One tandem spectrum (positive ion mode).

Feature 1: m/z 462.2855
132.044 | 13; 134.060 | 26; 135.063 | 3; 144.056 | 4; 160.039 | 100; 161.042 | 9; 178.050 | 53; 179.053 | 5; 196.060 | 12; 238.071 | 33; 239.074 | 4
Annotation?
Ranked ion formulas (unconfirmed): C23H44NO6S+ (94% of fragment height). tR 11.0 min.

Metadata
The study covers: Homo sapiens, Rattus norvegicus
Acquired on: maXis
Preparation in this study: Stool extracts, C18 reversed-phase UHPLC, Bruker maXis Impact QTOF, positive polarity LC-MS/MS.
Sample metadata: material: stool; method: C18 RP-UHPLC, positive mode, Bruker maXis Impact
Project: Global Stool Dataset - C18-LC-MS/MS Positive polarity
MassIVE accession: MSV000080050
